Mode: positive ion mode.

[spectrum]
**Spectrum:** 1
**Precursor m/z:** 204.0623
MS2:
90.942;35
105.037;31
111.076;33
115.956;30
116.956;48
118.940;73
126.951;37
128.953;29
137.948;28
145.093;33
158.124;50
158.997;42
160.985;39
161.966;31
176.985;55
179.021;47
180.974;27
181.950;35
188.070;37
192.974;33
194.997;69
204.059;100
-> Ion formula C9H11NNaO3+; adduct and structure open. This ion alone may not settle the call. Much of the strong signal is not assigned to this ion. Retention 0.6 min.

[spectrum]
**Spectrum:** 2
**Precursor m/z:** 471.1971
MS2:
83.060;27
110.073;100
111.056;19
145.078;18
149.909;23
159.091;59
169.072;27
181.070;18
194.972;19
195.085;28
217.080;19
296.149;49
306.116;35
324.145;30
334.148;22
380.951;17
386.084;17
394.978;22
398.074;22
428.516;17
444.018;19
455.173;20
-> Low-mass fragments fit 159.091 C10H11N2+, 83.060 C4H7N2+. Commonly read as 159.091 (tryptophan immonium), though other structures fit. Retention 1.3 min.

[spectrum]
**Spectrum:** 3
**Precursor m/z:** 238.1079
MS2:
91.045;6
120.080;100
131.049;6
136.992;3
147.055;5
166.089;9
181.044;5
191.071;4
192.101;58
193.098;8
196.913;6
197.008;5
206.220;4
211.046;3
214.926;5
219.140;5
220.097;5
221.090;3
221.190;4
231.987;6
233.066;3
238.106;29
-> Tentatively N-lactoyl-phenylalanine, CC(O)C(=O)NC(Cc1ccccc1)C(=O)O (C12H15NO4, [M+H]+). Class: Carboxylic acids and derivatives. A better scan would help confirm this. Retention 2.4 min.
Fragment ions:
- 120.080 C8H10N+ (C4H6O4 lost)
- 131.049 C9H7O+ (C3H9NO3 lost)
- 192.101 C11H14NO2+ (CH2O2 lost)
- 220.097 C12H14NO3+ (H2O lost)
- 238.106 C12H16NO4+ precursor
Chance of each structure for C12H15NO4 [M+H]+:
- 0.52 N-lactoyl-phenylalanine, CC(O)C(=O)NC(Cc1ccccc1)C(=O)O
- 0.06 3-hydroxypropionyl phenylalanine, O=C(CCO)NC(Cc1ccccc1)C(=O)O
- 0.42 not listed

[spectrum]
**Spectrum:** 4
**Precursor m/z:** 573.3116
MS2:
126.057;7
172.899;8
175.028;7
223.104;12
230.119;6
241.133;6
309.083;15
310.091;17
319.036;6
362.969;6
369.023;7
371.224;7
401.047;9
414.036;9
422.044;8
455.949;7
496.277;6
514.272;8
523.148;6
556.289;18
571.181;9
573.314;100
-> Best ion formula, uncertain: C27H41N8O6+. A better scan would help confirm this. Retention 1.8 min.

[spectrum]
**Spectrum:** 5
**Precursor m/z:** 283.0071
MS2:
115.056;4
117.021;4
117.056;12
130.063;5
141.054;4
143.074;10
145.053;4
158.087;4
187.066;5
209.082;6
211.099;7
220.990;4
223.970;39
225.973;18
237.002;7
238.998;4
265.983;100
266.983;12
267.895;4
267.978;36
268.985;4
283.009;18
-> Ion formula C11H12BrN2O2+; adduct and structure open. A better scan would help confirm this. Retention 2.2 min.

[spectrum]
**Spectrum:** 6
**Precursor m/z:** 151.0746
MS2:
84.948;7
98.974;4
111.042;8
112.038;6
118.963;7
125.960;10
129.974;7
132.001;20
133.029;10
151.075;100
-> Ion formula C9H11O2+; adduct and structure open. May be an in-source fragment. Retention 2.5 min.

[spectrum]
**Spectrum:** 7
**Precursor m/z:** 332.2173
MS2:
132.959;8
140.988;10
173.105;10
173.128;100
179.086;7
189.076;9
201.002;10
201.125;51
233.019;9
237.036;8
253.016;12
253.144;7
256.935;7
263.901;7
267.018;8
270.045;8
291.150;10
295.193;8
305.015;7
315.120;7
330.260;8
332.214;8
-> Best ion formula, uncertain: C15H30N3O5+. Retention 2.3 min.
Fragment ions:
- 173.128 C8H17N2O2+ (C7H13NO3 lost)
- 179.086 C14H11+ (CH19N3O5 lost)
- 189.076 C8H13O5+ (C7H17N3 lost)
- 201.125 C12H15N3+•
- 332.214 C15H30N3O5+ precursor
Chance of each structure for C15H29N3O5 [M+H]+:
- 0.14 Ser-Ile-Ile, CCC(C)C(NC(=O)C(NC(=O)C(N)CO)C(C)CC)C(=O)O
- 0.07 Thr-Val-Leu, CC(C)CC(NC(=O)C(NC(=O)C(N)C(C)O)C(C)C)C(=O)O
- 0.06 Ser-Leu-Leu, CC(C)CC(NC(=O)C(CC(C)C)NC(=O)C(N)CO)C(=O)O
- 0.05 Ser-Ile-Leu, CCC(C)C(NC(=O)C(N)CO)C(=O)NC(CC(C)C)C(=O)O
- 0.05 Ser-Leu-Ile, CCC(C)C(NC(=O)C(CC(C)C)NC(=O)C(N)CO)C(=O)O
- 0.63 not listed

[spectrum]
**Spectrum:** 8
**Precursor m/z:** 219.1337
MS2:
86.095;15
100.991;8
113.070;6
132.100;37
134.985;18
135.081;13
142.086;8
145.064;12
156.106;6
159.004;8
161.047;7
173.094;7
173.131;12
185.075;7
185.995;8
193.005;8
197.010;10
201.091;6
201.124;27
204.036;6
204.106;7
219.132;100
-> Likely formula C9H18N2O4 ([M+H]+, ion C9H19N2O4+). Retention 1.2 min.

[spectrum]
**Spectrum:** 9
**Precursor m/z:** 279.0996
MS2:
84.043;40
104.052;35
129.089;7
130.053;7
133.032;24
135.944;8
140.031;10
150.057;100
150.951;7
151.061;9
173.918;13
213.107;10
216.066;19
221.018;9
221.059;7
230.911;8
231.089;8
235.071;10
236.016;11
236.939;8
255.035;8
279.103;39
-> Tentatively gamma-Glutamylmethionine, CSCCC(NC(=O)CCC(N)C(=O)O)C(=O)O (C10H18N2O5S, [M+H]+). Retention 1.1 min.
Fragment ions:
- 104.052 C4H10NS+ (C6H9NO5 lost)
- 133.032 C5H9O2S+ (C5H10N2O3 lost)
- 150.057 C5H12NO2S+ (C5H7NO3 lost)
- 221.059 C7H13N2O4S+ (C3H6O lost)
- 279.103 C10H19N2O5S+ precursor
Chance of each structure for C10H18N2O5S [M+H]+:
- 0.51 gamma-Glutamylmethionine, CSCCC(NC(=O)CCC(N)C(=O)O)C(=O)O
- 0.49 not listed

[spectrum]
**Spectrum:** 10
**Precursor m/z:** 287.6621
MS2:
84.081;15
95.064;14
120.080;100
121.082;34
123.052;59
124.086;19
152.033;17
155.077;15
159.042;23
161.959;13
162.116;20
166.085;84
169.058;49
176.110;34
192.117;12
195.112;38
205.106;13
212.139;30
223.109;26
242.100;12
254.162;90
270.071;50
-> Low-mass fragments fit 84.081 C5H10N+. Retention 1.8 min.

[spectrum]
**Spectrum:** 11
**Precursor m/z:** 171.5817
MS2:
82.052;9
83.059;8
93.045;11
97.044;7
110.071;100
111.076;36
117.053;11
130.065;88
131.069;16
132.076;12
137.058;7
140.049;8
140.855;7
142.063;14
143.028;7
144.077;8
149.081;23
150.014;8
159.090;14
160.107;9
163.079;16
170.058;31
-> Not annotated. Retention 1.2 min.

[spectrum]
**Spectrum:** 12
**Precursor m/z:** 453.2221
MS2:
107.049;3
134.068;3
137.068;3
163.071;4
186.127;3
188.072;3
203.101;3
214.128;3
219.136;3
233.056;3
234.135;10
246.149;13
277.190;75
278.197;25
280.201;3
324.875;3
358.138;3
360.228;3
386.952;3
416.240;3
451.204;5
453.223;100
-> Likely formula C22H32N2O8 ([M+H]+, ion C22H33N2O8+). Retention 2.1 min.
Fragment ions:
- 163.071 C5H11N2O4+
- 186.127 C13H16N+
- 203.101 C8H15N2O4+
- 234.135 C13H18N2O2+•
- 246.149 C15H20NO2+
- 277.190 C16H25N2O2+ (C6H8O6 lost)
- 453.223 C22H33N2O8+ precursor
Chance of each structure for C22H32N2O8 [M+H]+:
- 0.14 CNCCCC(C#N)(c1ccc(OC2OC(C(=O)O)C(O)C(O)C2O)c(OC)c1)C(C)C (in silico)
- 0.03 CNCCCC(C#N)(c1ccc(OC)c(OC2OC(C(=O)O)C(O)C(O)C2O)c1)C(C)C (in silico)
- 0.83 not listed

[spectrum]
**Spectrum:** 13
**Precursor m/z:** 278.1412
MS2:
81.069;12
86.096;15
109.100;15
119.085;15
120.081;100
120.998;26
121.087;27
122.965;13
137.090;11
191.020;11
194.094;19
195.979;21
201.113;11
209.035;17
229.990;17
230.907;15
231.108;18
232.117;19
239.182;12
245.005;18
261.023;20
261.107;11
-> Low-mass fragments fit 119.085 C9H11+, 109.100 C8H13+, 86.096 C5H12N+, 81.069 C6H9+. Retention 2.2 min.

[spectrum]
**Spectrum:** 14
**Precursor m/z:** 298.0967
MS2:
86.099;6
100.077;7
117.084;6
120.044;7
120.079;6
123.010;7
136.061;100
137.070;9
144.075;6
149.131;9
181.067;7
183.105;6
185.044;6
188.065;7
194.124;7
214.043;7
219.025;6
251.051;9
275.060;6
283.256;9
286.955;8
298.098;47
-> Likely formula C11H15N5O3S ([M+H]+, ion C11H16N5O3S+). Retention 1.5 min.
Fragment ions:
- 120.044 C7H6NO+ (C4H10N4O2S lost)
- 123.010 C3H7O3S+ (C8H9N5 lost)
- 136.061 C5H6N5+ (C6H10O3S lost)
- 137.070 C7H9N2O+ (C4H7N3O2S lost)
- 298.098 C11H16N5O3S+ precursor

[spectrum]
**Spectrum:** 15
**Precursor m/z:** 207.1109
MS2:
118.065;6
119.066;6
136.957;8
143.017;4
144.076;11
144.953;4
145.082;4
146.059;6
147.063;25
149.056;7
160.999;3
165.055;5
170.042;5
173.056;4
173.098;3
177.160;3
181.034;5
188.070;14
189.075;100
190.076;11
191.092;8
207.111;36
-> Low-mass fragments fit 118.065 C8H8N+. Retention 1.3 min.

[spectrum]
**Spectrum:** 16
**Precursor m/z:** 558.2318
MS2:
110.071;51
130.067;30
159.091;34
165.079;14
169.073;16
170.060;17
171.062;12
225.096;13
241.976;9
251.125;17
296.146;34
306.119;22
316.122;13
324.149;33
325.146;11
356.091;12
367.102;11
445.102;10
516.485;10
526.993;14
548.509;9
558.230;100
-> Low-mass fragments fit 159.091 C10H11N2+, 110.071 C5H8N3+. Commonly read as 159.091 (tryptophan immonium), 110.071 (histidine immonium), though other structures fit. Retention 1.3 min.

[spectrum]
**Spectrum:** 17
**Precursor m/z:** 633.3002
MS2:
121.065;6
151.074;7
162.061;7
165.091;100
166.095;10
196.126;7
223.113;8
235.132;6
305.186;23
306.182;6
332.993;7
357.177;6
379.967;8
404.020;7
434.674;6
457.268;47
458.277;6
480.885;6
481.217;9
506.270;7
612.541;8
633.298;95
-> Neutral losses: C6H8O6 to 457.268. Low-mass fragments fit 165.091 C10H13O2+, 121.065 C8H9O+. Retention 2.2 min.

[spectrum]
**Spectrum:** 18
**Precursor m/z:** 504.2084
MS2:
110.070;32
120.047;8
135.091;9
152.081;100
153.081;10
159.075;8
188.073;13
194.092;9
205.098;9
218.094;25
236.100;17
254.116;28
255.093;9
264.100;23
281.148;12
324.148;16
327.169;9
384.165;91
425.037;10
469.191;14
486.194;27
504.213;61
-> Low-mass fragments fit 152.081 C7H10N3O+. Retention 1.6 min.

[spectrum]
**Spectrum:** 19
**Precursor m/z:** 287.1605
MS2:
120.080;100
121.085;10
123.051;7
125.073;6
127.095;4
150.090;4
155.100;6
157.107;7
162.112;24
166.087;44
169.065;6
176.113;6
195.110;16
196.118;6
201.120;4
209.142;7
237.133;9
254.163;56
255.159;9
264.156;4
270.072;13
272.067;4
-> Low-mass fragments fit 162.112 C7H16NO3+, 120.080 C8H10N+. Commonly read as 120.080 (phenylalanine immonium), though other structures fit. Retention 1.8 min.

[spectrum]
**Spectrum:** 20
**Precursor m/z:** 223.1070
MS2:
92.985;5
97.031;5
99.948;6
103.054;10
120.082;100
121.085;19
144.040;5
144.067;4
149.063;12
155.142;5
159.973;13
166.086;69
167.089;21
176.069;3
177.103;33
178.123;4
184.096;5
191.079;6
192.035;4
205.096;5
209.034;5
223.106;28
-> Ion formula C11H15N2O3+; adduct and structure open. A better scan would help confirm this. Retention 1.4 min.

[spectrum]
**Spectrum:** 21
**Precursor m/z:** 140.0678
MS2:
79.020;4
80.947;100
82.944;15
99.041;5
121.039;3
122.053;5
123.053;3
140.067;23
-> Best ion formula, uncertain: C5H11NNaO2+. This ion alone may not settle the call. Much of the strong signal is not assigned to this ion. Retention 0.3 min.

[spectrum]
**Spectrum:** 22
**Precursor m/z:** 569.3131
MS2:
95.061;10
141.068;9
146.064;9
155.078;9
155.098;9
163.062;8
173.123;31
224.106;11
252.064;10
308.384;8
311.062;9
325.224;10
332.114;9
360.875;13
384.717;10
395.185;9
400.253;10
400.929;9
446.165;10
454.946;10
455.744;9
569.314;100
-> Ion formula C24H50NaO13+; adduct and structure open. This ion alone may not settle the call. Retention 2.6 min.

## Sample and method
Species: Homo sapiens
Acquired on: maXis 4G
Preparation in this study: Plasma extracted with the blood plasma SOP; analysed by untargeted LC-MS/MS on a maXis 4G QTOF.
Material: blood plasma
Clinical group: liver cirrhosis
Data set: Nobel twin study blood plasma
